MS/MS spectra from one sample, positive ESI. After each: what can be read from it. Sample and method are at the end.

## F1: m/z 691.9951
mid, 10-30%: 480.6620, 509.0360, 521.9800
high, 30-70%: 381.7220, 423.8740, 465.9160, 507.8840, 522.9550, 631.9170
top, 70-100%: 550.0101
Reads as inorganic or metal-containing ion. Eluted at 2100 s.

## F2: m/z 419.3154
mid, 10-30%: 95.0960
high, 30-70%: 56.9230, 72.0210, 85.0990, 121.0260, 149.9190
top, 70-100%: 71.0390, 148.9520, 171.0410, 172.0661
Best ion formula, uncertain: C26H43O4+. A better scan would help confirm this. Much of the strong signal is not assigned to this ion. Eluted at 2100 s.

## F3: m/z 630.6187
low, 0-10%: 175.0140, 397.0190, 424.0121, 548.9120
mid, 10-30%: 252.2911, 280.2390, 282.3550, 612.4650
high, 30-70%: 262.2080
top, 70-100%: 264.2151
Best ion formula, uncertain: C42H80NO2+. This ion alone may not settle the call. Much of the strong signal is not assigned to this ion. Eluted at 2101 s.

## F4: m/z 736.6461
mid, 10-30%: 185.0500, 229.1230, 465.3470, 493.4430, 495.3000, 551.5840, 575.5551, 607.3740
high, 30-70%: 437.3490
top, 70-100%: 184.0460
Best ion formula, uncertain: C45H86NO6+. A better scan would help confirm this. Much of the strong signal is not assigned to this ion. Eluted at 2101 s.

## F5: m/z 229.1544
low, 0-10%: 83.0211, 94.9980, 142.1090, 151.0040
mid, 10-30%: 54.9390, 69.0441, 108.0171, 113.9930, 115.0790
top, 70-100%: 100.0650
Best ion formula, uncertain: C11H21N2O3+. A better scan would help confirm this. Much of the strong signal is not assigned to this ion. Eluted at 2101 s.

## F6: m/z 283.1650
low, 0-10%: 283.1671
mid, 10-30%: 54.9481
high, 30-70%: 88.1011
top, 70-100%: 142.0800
Best ion formula, uncertain: C14H23N2O4+. A better scan would help confirm this. Much of the strong signal is not assigned to this ion. Eluted at 2101 s.

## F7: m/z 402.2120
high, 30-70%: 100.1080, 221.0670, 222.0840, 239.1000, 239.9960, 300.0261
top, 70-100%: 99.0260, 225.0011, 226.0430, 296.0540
Reads as siloxane background ion. A better scan would help confirm this. Eluted at 2101 s.

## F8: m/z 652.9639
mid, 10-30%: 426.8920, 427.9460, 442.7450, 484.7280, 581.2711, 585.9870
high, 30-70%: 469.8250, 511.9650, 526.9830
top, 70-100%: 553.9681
Reads as inorganic or metal-containing ion. Eluted at 2101 s.

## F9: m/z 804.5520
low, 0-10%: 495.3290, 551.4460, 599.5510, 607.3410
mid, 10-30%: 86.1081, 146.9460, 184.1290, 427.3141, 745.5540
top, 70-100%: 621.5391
Likely formula C44H80NO8P ([M+Na]+, ion C44H80NNaO8P+). Class: Glycerophospholipids. A better scan would help confirm this. Eluted at 2101 s.
Peaks:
  621.5391 C37H74NaO5+
  551.4460 C37H59O3+

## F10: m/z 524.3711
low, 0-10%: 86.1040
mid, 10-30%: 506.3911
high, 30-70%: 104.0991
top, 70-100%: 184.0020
Composition C26H55NO7P+; not identified further. Eluted at 2101 s.

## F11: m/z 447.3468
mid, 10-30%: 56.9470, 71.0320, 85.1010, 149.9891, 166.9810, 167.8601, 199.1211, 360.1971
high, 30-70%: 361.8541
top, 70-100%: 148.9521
Best ion formula, uncertain: C28H47O4+. Much of the strong signal is not assigned to this ion. Eluted at 2102 s.

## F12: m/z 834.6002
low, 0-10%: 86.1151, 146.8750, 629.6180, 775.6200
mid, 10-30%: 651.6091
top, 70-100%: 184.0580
Best ion formula, uncertain: C48H85NO8P+. Eluted at 2102 s.

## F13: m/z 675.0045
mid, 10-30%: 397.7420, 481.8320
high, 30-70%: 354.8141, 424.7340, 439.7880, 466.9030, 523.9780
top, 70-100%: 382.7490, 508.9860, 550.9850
Reads as inorganic or metal-containing ion. Eluted at 2102 s.

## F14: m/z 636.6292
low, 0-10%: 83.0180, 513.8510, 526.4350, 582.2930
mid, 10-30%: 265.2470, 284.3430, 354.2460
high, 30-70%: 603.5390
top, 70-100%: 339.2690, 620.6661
Best ion formula, uncertain: C41H82NO3+. Much of the strong signal is not assigned to this ion. Eluted at 2103 s.

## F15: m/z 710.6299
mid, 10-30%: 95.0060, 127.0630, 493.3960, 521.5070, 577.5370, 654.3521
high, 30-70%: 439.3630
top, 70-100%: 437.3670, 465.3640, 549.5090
Best ion formula, uncertain: C43H84NO6+. Eluted at 2104 s.

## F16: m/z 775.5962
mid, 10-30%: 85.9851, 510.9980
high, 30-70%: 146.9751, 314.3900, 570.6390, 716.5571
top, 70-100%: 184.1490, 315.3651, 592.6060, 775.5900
Best ion formula, uncertain: C42H84N2O8P+. A better scan would help confirm this. Much of the strong signal is not assigned to this ion. Eluted at 2104 s.

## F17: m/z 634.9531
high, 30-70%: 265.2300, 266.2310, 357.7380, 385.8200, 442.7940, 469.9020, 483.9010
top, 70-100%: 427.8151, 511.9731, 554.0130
Reads as inorganic or metal-containing ion. Eluted at 2104 s.

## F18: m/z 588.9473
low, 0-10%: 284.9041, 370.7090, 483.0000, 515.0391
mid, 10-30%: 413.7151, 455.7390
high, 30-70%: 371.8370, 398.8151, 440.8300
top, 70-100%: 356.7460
Reads as inorganic or metal-containing ion. Eluted at 2104 s.

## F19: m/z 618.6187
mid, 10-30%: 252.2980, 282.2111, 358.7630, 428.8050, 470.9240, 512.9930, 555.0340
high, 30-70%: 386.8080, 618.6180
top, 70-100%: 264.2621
Best ion formula, uncertain: C41H80NO2+. Much of the strong signal is not assigned to this ion. Eluted at 2104 s.

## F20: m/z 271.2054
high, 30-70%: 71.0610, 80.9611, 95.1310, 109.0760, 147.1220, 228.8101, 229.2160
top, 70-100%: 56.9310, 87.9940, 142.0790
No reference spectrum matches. No formula scored well. Eluted at 2104 s.

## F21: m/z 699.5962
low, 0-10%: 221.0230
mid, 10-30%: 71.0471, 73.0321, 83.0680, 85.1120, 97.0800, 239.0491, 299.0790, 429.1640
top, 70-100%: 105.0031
Best ion formula, uncertain: C42H83O5S+. A better scan would help confirm this. Much of the strong signal is not assigned to this ion. Eluted at 2104 s.

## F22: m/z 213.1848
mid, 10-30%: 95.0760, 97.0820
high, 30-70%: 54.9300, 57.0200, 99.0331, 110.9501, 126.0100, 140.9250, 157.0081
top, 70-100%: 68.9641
Best ion formula, uncertain: C13H25O2+. Much of the strong signal is not assigned to this ion. Eluted at 2104 s.

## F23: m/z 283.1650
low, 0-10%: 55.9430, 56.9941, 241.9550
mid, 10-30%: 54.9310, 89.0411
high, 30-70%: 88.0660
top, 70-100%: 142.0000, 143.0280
Best ion formula, uncertain: C14H23N2O4+. A better scan would help confirm this. Much of the strong signal is not assigned to this ion. Eluted at 2104 s.

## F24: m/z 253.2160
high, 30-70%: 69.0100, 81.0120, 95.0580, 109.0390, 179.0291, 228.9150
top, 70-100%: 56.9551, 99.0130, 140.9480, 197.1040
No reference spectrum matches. No formula scored well. Eluted at 2105 s.

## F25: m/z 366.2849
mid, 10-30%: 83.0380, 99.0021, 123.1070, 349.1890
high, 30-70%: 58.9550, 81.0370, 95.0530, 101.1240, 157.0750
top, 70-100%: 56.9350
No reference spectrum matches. No formula scored well. Eluted at 2105 s.

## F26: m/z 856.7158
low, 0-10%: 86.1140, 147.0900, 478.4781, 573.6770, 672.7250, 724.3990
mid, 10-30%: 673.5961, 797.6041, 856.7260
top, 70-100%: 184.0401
Best ion formula, uncertain: C50H99NO7P+. A better scan would help confirm this. Eluted at 2105 s.

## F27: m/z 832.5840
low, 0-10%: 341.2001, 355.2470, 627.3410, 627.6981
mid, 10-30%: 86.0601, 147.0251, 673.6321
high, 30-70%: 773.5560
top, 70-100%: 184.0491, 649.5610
Best ion formula, uncertain: C46H84NNaO8P+. A better scan would help confirm this. Eluted at 2105 s.

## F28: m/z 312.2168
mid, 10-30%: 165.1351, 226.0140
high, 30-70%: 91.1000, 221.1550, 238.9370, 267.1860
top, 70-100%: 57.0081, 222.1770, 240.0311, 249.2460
Best ion formula, uncertain: C17H30NO4+. Much of the strong signal is not assigned to this ion. Eluted at 2105 s.

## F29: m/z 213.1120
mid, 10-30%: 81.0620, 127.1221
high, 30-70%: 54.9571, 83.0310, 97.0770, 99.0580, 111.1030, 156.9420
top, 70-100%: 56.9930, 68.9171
Best ion formula, uncertain: C11H17O4+. The call may need more than this one scan. Much of the strong signal is not assigned to this ion. Eluted at 2105 s.

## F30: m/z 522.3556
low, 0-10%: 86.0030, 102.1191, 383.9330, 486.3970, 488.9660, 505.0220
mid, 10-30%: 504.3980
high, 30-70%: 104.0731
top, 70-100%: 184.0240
Best ion formula, uncertain: C26H53NO7P+. Eluted at 2105 s.

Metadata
Sample origin: Homo sapiens
Acquired on: Orbitrap Eclipse
Preparation in this study: NIST SRM 1950 plasma lipid extract, capillary nanoLC, nanoelectrospray, Orbitrap Eclipse; data-dependent MS/MS acquired in Orbitrap or linear ion trap.
Study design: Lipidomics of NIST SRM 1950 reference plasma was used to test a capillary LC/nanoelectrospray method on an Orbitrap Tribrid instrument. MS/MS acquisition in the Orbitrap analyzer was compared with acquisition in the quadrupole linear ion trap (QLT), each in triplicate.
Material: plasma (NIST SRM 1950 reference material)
Method: MS/MS in quadrupole linear ion trap
Title: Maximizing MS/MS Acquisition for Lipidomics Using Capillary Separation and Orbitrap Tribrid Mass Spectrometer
